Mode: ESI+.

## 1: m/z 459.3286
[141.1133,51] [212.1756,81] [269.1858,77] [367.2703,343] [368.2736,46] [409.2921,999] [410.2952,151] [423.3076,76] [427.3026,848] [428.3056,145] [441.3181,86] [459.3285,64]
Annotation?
Candidate ion formulas, none certain: C21H43N6O5+ (score 0.37, explains 83%). Neutral losses: CH4O to 427.3026. Small ions: 141.1133 C6H13N4+. It comes off at 164 s.

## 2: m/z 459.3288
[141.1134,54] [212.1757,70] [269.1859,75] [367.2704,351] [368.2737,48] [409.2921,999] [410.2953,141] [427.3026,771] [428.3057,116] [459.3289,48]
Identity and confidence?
Candidate ion formulas, none certain: C21H43N6O5+ (score 0.36, explains 84%). Neutral losses: CH4O to 427.3026. Small ions: 141.1134 C6H13N4+. It comes off at 158 s.

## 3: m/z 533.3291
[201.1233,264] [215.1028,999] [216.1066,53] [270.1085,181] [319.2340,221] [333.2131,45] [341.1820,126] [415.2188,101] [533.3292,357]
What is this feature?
C23H45N6O8+; most likely C23H44N6O8 as [M+H]+. No structure assigned. Estimated probability 0.95. It comes off at 160 s.
Assigned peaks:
- 201.1233 = C9H17N2O3+
- 215.1028 = C9H15N2O4+
- 270.1085 = C11H16N3O5+
- 319.2340 = C14H31N4O4+
- 333.2131 = C14H29N4O5+
- 341.1820 = C15H25N4O5+
- 415.2188 = C18H31N4O7+
- 533.3292 = precursor
Possible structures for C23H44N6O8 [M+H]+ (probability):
- NCCCCCN(O)C(=O)CCC(=O)NCCCCCN(O)C(=O)CCC(=O)NCCCCC[N+](=O)[O-] (30%)
- NCCCCCN(O)C(=O)CCC(O)=NCCCCCN(O)C(=O)CCC(O)=NCCCCN(O)C=O (in silico) (4%)
- something else (66%)

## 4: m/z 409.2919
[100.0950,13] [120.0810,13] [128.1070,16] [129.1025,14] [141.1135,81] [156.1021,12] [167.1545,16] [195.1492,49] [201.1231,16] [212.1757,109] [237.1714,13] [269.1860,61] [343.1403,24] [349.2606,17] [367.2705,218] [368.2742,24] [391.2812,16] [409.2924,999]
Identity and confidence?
Composition C20H37N6O3+; not identified further. Estimated probability 0.96. It comes off at 159 s.
Assigned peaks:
- 120.0810 = C8H10N+
- 128.1070 = C7H14NO+
- 129.1025 = C6H13N2O+
- 141.1135 = C6H13N4+
- 156.1021 = C8H14NO2+
- 167.1545 = C10H19N2+
- 195.1492 = C11H19N2O+
- 201.1231 = C9H17N2O3+
- 212.1757 = C11H22N3O+
- 237.1714 = C12H21N4O+
- 269.1860 = C14H25N2O3+
- 349.2606 = C19H33N4O2+ (loss of CH4N2O)
- 367.2705 = C19H35N4O3+ (loss of CH2N2)
- 391.2812 = C20H35N6O2+ (loss of H2O)
- 409.2924 = precursor
Possible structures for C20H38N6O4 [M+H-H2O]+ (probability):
- leupeptin, CC(=O)NC(CC(C)C)C(=O)NC(CC(C)C)C(=O)NC(C=O)CCCNC(=N)N (29%)
- something else (71%)

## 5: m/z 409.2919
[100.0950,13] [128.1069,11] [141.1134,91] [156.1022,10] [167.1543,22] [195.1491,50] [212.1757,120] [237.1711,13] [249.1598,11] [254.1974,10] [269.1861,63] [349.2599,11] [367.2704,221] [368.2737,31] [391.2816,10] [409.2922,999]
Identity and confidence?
Composition C20H37N6O3+; not identified further. Estimated probability 0.96. It comes off at 177 s.
Assigned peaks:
- 128.1069 = C7H14NO+
- 141.1134 = C6H13N4+
- 156.1022 = C8H14NO2+
- 167.1543 = C10H19N2+
- 195.1491 = C11H19N2O+
- 212.1757 = C11H22N3O+
- 237.1711 = C12H21N4O+
- 249.1598 = C14H21N2O2+
- 254.1974 = C12H24N5O+
- 269.1861 = C14H25N2O3+
- 349.2599 = C19H33N4O2+ (loss of CH4N2O)
- 367.2704 = C19H35N4O3+ (loss of CH2N2)
- 391.2816 = C20H35N6O2+ (loss of H2O)
- 409.2922 = precursor
Possible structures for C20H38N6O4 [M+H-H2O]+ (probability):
- leupeptin, CC(=O)NC(CC(C)C)C(=O)NC(CC(C)C)C(=O)NC(C=O)CCCNC(=N)N (29%)
- something else (71%)

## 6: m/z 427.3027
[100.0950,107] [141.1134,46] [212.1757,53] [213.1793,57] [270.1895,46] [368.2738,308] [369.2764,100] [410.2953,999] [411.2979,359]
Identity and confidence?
Best ion formula, uncertain: C20H39N6O4+. Much of the strong signal is not assigned to this ion. It comes off at 158 s.

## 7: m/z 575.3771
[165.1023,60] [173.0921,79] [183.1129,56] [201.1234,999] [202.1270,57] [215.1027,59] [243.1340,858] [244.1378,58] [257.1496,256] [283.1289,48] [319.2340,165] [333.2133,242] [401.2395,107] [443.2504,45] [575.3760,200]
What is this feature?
C26H51N6O8+; most likely C26H50N6O8 as [M+H]+. No structure assigned. Estimated probability 0.96. It comes off at 155 s.
Assigned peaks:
- 165.1023 = C9H13N2O+
- 173.0921 = C7H13N2O3+
- 183.1129 = C9H15N2O2+
- 201.1234 = C9H17N2O3+
- 215.1027 = C9H15N2O4+
- 319.2340 = C14H31N4O4+
- 333.2133 = C14H29N4O5+
- 401.2395 = C18H33N4O6+
- 443.2504 = C20H35N4O7+
- 575.3760 = precursor
Possible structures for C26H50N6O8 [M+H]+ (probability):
- CCC(=O)N(O)CCCCCNC(=O)CCC(=O)N(O)CCCCCNC(=O)CCC(=O)N(O)CCCCCN (16%)
- something else (84%)

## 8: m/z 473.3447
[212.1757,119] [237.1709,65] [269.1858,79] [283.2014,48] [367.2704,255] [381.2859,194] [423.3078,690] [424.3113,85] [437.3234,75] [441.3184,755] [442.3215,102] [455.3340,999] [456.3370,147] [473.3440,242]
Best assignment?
Neutral losses: H2O to 455.3340, CH4O to 441.3184. It comes off at 179 s.

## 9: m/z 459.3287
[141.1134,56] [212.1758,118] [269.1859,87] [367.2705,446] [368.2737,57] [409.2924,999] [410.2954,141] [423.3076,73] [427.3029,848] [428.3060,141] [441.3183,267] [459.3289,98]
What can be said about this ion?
Candidate ion formulas, none certain: C21H43N6O5+ (score 0.48, explains 86%). Neutral losses: H2O to 441.3183, CH4O to 427.3029. Small ions: 141.1134 C6H13N4+. It comes off at 153 s.

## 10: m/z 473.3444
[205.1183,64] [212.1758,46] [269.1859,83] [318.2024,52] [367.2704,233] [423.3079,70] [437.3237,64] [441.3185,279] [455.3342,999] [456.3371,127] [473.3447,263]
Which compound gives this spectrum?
Neutral losses: H2O to 455.3342, CH4O to 441.3185. It comes off at 168 s.

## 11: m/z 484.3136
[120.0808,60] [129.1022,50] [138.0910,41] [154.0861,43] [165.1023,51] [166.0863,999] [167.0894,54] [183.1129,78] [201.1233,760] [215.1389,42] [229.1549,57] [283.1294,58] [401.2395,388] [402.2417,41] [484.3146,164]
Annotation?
C23H42N5O6+; most likely C23H41N5O6 as [M+H]+. No structure assigned. Estimated probability 0.79. It comes off at 163 s.
Assigned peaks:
- 120.0808 = C8H10N+
- 129.1022 = C6H13N2O+
- 138.0910 = C8H12NO+
- 154.0861 = C8H12NO2+
- 165.1023 = C9H13N2O+
- 166.0863 = C9H12NO2+
- 183.1129 = C9H15N2O2+
- 201.1233 = C9H17N2O3+
- 215.1389 = C10H19N2O3+
- 229.1549 = C11H21N2O3+
- 283.1294 = C13H19N2O5+
- 401.2395 = C18H33N4O6+ (loss of C5H9N)
- 484.3146 = precursor

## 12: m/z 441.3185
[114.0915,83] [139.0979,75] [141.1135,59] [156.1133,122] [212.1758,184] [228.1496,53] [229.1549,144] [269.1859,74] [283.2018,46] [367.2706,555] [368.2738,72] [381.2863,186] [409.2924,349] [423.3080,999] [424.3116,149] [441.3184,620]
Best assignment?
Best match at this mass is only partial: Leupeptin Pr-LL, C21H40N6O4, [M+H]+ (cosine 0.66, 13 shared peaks). Neutral losses: H2O to 423.3080, CH4O to 409.2924. Small ions: 114.0915 C6H12NO+. It comes off at 169 s.

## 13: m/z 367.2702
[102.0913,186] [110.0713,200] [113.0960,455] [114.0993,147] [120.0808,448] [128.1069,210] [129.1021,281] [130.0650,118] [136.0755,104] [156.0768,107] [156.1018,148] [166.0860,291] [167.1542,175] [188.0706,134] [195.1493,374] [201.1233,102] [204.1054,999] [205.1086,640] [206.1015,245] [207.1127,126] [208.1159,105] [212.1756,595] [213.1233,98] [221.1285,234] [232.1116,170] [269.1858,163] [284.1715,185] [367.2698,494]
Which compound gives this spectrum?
Composition C19H35N4O3+; not identified further. Possibly formed in the source. Estimated probability 0.94. It comes off at 160 s.
Assigned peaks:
- 102.0913 = C5H12NO+
- 110.0713 = C5H8N3+
- 113.0960 = C7H13O+
- 120.0808 = C8H10N+
- 128.1069 = C7H14NO+
- 129.1021 = C6H13N2O+
- 130.0650 = C9H8N+
- 136.0755 = C8H10NO+
- 156.0768 = C6H10N3O2+
- 156.1018 = C8H14NO2+
- 166.0860 = C9H12NO2+
- 167.1542 = C10H19N2+
- 188.0706 = C11H10NO2+
- 195.1493 = C11H19N2O+
- 201.1233 = C9H17N2O3+
- 205.1086 = C12H15NO2+•
- 212.1756 = C11H22N3O+
- 213.1233 = C10H17N2O3+
- 221.1285 = C12H17N2O2+
- 269.1858 = C14H25N2O3+ (loss of C5H10N2)
- 367.2698 = precursor

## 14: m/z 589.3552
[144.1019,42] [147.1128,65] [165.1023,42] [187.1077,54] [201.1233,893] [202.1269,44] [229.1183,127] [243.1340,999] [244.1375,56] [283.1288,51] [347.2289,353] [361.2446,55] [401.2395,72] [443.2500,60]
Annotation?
Tentatively CC(=O)N(O)CCCCCNC(=O)CCC(=O)N(O)CCCCCNC(=O)CCC(=O)N(O)CCCCCNC=O or a related isomer (C26H48N6O9, [M+H]+). Estimated probability 0.51. It comes off at 162 s.
Assigned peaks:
- 144.1019 = C7H14NO2+
- 147.1128 = C6H15N2O2+
- 165.1023 = C9H13N2O+
- 187.1077 = C8H15N2O3+
- 201.1233 = C9H17N2O3+
- 229.1183 = C10H17N2O4+
- 347.2289 = C15H31N4O5+
- 361.2446 = C16H33N4O5+
- 401.2395 = C18H33N4O6+
- 443.2500 = C20H35N4O7+
Possible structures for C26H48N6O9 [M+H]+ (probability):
- CC(=O)N(O)CCCCCNC(=O)CCC(=O)N(O)CCCCCNC(=O)CCC(=O)N(O)CCCCCNC=O (15%)
- CC(=O)NCCCCN(O)C(=O)CCC(=O)NCCCCCN(O)C(=O)CCC(=O)NCCCCCN(O)C(C)=O (in silico) (4%)
- CC(=O)N(O)CCCCCNC(=O)CCC(=O)N(O)CCCCCNC(=O)CCC(=O)NCCCCC(N)C(=O)O (in silico) (3%)
- something else (78%)

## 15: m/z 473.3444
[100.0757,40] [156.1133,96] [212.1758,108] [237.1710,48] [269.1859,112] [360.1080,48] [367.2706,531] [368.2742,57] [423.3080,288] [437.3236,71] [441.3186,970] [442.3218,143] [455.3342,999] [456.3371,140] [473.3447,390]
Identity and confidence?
Neutral losses: H2O to 455.3342, CH4O to 441.3186. It comes off at 174 s.

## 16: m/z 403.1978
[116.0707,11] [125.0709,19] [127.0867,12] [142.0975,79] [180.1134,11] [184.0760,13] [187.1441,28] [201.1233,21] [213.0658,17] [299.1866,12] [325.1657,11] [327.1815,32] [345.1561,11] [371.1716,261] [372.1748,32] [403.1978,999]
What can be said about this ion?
Best ion formula, uncertain: C20H27N4O5+. Estimated probability 0.83. It comes off at 163 s.
Assigned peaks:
- 116.0707 = C5H10NO2+
- 125.0709 = C6H9N2O+
- 127.0867 = C6H11N2O+
- 142.0975 = C6H12N3O+
- 180.1134 = C9H14N3O+
- 184.0760 = C12H10NO+
- 187.1441 = C9H19N2O2+
- 201.1233 = C9H17N2O3+
- 213.0658 = C12H9N2O2+
- 325.1657 = C18H21N4O2+ (loss of C2H6O3)
- 327.1815 = C18H23N4O2+ (loss of C2H4O3)
- 345.1561 = C17H21N4O4+ (loss of C3H6O)
- 371.1716 = C19H23N4O4+ (loss of CH4O)
- 403.1978 = precursor

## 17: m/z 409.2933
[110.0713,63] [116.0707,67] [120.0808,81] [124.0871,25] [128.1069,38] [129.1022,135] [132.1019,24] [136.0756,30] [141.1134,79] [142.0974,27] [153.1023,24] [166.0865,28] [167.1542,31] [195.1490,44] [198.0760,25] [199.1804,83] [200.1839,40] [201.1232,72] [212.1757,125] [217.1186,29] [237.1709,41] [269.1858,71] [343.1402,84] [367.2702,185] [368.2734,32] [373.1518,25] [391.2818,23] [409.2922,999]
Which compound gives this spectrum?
Composition C20H37N6O3+; not identified further. A better scan would help confirm this. Estimated probability 0.92. It comes off at 154 s.
Assigned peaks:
- 110.0713 = C5H8N3+
- 116.0707 = C5H10NO2+
- 120.0808 = C8H10N+
- 124.0871 = C6H10N3+
- 128.1069 = C7H14NO+
- 129.1022 = C6H13N2O+
- 132.1019 = C6H14NO2+
- 136.0756 = C8H10NO+
- 141.1134 = C6H13N4+
- 142.0974 = C6H12N3O+
- 153.1023 = C8H13N2O+
- 166.0865 = C9H12NO2+
- 167.1542 = C10H19N2+
- 195.1490 = C11H19N2O+
- 199.1804 = C11H23N2O+
- 201.1232 = C9H17N2O3+
- 212.1757 = C11H22N3O+
- 217.1186 = C10H13N6+
- 237.1709 = C12H21N4O+
- 269.1858 = C14H25N2O3+
- 367.2702 = C19H35N4O3+ (loss of CH2N2)
- 391.2818 = C20H35N6O2+ (loss of H2O)
- 409.2922 = precursor
Possible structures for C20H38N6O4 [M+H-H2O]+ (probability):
- leupeptin, CC(=O)NC(CC(C)C)C(=O)NC(CC(C)C)C(=O)NC(C=O)CCCNC(=N)N (23%)
- something else (77%)

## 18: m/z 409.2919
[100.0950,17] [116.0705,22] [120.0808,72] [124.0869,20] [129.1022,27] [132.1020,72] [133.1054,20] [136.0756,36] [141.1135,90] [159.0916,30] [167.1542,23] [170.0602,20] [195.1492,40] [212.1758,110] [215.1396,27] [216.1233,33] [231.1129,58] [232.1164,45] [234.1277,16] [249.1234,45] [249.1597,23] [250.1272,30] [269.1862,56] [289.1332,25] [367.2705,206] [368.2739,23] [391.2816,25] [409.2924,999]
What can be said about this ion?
Tentatively leupeptin, CC(=O)NC(CC(C)C)C(=O)NC(CC(C)C)C(=O)NC(C=O)CCCNC(=N)N or a related isomer (C20H38N6O4, [M+H-H2O]+). Estimated probability 0.58. It comes off at 171 s.
Assigned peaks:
- 116.0705 = C5H10NO2+
- 120.0808 = C8H10N+
- 124.0869 = C6H10N3+
- 129.1022 = C6H13N2O+
- 132.1020 = C6H14NO2+
- 136.0756 = C8H10NO+
- 141.1135 = C6H13N4+
- 159.0916 = C10H11N2+
- 167.1542 = C10H19N2+
- 170.0602 = C11H8NO+
- 195.1492 = C11H19N2O+
- 212.1758 = C11H22N3O+
- 215.1396 = C10H19N2O3+
- 216.1233 = C11H14N5+
- 249.1234 = C13H17N2O3+
- 249.1597 = C14H21N2O2+
- 269.1862 = C14H25N2O3+
- 367.2705 = C19H35N4O3+ (loss of CH2N2)
- 391.2816 = C20H35N6O2+ (loss of H2O)
- 409.2924 = precursor
Possible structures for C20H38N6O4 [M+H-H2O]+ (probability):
- leupeptin, CC(=O)NC(CC(C)C)C(=O)NC(CC(C)C)C(=O)NC(C=O)CCCNC(=N)N (58%)
- Acetyl-leucyl-isoleucyl-argininal, CCC(C)C(NC(=O)C(CC(C)C)NC(C)=O)C(=O)NC(C=O)CCCNC(=N)N (6%)
- something else (36%)

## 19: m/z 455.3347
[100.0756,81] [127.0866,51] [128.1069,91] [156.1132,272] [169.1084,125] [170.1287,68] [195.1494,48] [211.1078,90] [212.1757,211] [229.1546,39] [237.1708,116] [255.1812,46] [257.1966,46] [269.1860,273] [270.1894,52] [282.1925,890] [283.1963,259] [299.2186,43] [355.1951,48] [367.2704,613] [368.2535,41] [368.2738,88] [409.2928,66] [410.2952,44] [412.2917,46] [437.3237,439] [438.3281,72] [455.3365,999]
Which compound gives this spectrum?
Candidate ion formulas, none certain: C22H43N6O4+ (score 0.09, explains 81%). Neutral losses: H2O to 437.3237. Small ions: 170.1287 C8H16N3O+. It comes off at 178 s.

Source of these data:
Sample origin: Streptomyces sp.
Instrument: Q Exactive
Method: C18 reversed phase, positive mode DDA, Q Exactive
Medium: ISP-2 agar
Material: culture extract
Extract: methanol
Time: 14 days
Project: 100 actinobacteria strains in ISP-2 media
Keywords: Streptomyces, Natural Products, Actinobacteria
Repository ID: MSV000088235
